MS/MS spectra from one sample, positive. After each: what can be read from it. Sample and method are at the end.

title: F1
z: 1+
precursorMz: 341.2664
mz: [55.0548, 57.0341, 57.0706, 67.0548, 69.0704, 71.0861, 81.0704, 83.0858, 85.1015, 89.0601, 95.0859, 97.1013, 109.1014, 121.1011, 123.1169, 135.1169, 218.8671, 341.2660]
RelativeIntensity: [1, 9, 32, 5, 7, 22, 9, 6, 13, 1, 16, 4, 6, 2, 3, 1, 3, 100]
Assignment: Fragments with one fitting formula: 123.1169 C9H15+, 109.1014 C8H13+, 97.1013 C7H13+, 95.0859 C7H11+, 85.1015 C6H13+, 83.0858 C6H11+, 81.0704 C6H9+, 71.0861 C5H11+, 69.0704 C5H9+. Observed at 6.8 min.

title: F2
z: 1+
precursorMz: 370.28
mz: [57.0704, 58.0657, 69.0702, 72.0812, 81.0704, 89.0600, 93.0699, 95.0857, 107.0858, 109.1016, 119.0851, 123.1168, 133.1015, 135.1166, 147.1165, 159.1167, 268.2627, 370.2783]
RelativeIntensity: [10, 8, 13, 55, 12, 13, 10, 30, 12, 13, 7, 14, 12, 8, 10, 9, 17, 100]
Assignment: Fragments with one fitting formula: 159.1167 C12H15+, 147.1165 C11H15+, 135.1166 C10H15+, 133.1015 C10H13+, 123.1168 C9H15+, 109.1016 C8H13+, 107.0858 C8H11+, 95.0857 C7H11+, 93.0699 C7H9+, 89.0600 C4H9O2+, 81.0704 C6H9+, 72.0812 C4H10N+, 69.0702 C5H9+, 58.0657 C3H8N+, 57.0704 C4H9+. Often a marker: 89.0600 (polyethylene glycol unit); isomers are possible. Observed at 6.8 min.

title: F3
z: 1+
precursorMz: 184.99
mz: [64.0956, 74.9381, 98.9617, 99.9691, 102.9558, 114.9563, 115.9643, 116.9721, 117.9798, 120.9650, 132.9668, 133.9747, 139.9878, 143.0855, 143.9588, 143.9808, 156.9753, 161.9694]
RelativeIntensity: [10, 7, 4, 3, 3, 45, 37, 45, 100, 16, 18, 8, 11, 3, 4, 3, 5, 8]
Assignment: Likely inorganic or metal-containing ion. Observed at 6.8 min.

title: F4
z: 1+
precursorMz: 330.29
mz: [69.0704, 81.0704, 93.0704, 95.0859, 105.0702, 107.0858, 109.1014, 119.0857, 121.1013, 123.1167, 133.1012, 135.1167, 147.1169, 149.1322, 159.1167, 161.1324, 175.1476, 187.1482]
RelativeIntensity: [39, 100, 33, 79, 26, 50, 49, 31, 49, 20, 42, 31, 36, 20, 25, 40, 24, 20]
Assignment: Fragments with one fitting formula: 161.1324 C12H17+, 159.1167 C12H15+, 149.1322 C11H17+, 147.1169 C11H15+, 135.1167 C10H15+, 133.1012 C10H13+, 123.1167 C9H15+, 119.0857 C9H11+, 109.1014 C8H13+, 107.0858 C8H11+, 105.0702 C8H9+, 95.0859 C7H11+, 93.0704 C7H9+, 81.0704 C6H9+, 69.0704 C5H9+. Observed at 7.0 min.

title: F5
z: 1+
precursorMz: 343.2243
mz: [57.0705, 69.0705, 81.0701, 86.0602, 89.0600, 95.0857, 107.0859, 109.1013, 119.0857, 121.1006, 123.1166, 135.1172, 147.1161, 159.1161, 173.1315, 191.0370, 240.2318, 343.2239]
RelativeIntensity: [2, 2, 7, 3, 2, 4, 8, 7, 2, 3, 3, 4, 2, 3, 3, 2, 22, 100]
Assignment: Fragments with one fitting formula: 135.1172 C10H15+, 123.1166 C9H15+, 119.0857 C9H11+, 109.1013 C8H13+, 107.0859 C8H11+, 95.0857 C7H11+, 89.0600 C4H9O2+, 86.0602 C4H8NO+, 81.0701 C6H9+. Observed at 7.0 min.

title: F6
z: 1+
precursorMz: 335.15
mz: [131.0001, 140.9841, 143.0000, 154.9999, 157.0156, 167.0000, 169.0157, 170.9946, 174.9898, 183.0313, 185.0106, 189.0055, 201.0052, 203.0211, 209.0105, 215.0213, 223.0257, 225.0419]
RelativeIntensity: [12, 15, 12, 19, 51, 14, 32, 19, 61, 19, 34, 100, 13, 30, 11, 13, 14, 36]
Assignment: Reads as nickel adduct ion (NiC16H27N3O+). Observed at 6.9 min.

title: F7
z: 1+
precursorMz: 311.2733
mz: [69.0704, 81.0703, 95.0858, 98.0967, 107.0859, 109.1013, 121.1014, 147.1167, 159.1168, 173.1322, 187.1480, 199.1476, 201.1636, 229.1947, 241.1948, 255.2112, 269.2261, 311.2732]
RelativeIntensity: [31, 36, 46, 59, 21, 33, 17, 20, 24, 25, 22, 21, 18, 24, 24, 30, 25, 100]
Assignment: Fragments with one fitting formula: 173.1322 C13H17+, 159.1168 C12H15+, 147.1167 C11H15+, 109.1013 C8H13+, 107.0859 C8H11+, 98.0967 C6H12N+, 95.0858 C7H11+, 81.0703 C6H9+, 69.0704 C5H9+. Observed at 6.8 min.

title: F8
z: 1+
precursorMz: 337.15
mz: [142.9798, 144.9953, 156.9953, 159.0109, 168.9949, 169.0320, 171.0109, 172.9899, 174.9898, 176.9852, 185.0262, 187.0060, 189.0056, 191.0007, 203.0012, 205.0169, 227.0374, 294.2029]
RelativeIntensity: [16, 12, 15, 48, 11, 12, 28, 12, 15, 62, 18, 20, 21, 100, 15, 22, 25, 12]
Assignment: Not annotated. Observed at 6.9 min.

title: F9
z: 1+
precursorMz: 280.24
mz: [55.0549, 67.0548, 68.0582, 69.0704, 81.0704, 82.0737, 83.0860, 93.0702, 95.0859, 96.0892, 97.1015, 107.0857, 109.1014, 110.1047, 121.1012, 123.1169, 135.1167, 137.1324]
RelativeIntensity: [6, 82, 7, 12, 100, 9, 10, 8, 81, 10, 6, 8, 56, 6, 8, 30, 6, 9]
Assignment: Fragments with one fitting formula: 137.1324 C10H17+, 135.1167 C10H15+, 123.1169 C9H15+, 109.1014 C8H13+, 107.0857 C8H11+, 97.1015 C7H13+, 95.0859 C7H11+, 93.0702 C7H9+, 83.0860 C6H11+, 81.0704 C6H9+. Observed at 6.9 min.

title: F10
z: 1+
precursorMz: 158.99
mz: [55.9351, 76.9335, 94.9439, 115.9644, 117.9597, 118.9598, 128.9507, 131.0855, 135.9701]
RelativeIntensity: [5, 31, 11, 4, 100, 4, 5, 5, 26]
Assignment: Likely inorganic or metal-containing ion. Observed at 7.0 min.

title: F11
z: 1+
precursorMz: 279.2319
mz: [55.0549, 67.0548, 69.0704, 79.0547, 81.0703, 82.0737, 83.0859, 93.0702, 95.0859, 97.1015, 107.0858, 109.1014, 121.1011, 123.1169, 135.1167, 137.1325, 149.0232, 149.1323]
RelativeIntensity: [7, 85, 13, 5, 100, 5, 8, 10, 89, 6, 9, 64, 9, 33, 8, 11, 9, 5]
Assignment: Fragments with one fitting formula: 149.1323 C11H17+, 137.1325 C10H17+, 135.1167 C10H15+, 123.1169 C9H15+, 109.1014 C8H13+, 107.0858 C8H11+, 97.1015 C7H13+, 95.0859 C7H11+, 93.0702 C7H9+, 83.0859 C6H11+, 81.0703 C6H9+. Observed at 6.9 min.

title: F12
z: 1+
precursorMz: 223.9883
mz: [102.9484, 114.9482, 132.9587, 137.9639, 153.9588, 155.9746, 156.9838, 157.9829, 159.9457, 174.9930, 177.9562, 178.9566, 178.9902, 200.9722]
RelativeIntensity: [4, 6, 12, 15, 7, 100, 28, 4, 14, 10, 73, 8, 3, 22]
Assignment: Likely inorganic or metal-containing ion. Observed at 6.8 min.

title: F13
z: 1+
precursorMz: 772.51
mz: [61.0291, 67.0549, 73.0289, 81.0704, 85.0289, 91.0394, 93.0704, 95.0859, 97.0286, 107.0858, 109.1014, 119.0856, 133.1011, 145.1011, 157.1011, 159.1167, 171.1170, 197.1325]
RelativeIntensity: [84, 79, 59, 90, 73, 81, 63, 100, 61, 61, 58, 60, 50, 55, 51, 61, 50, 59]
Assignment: Fragments with one fitting formula: 171.1170 C13H15+, 159.1167 C12H15+, 157.1011 C12H13+, 145.1011 C11H13+, 133.1011 C10H13+, 119.0856 C9H11+, 109.1014 C8H13+, 107.0858 C8H11+, 97.0286 C5H5O2+, 95.0859 C7H11+, 93.0704 C7H9+, 91.0394 C3H7O3+, 85.0289 C4H5O2+, 81.0704 C6H9+, 73.0289 C3H5O2+. Observed at 6.8 min.

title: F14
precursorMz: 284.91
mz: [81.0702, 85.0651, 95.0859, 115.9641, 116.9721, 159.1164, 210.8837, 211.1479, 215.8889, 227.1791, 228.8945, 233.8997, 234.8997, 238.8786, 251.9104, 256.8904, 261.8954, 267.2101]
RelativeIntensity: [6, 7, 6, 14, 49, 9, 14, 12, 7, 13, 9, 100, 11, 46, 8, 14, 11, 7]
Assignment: Likely inorganic or metal-containing ion. Observed at 6.9 min.

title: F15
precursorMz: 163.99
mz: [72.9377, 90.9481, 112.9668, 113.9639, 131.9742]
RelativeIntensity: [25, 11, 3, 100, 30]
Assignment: Likely inorganic or metal-containing ion. Observed at 6.8 min.

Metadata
Organism or sample type: Euphorbiaceae
MS platform: Q-Exactive Plus
Study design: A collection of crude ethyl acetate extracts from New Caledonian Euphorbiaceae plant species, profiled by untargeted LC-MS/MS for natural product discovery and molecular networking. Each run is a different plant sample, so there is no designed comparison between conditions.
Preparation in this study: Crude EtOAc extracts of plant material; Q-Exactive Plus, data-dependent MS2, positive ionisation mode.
Method: Q-Exactive Plus, ddMS2, positive mode
Setting: New Caledonia
Extract: ethyl acetate
Material: plant crude extract
Dataset: New Caledonian Euphorbiaceae part1
MassIVE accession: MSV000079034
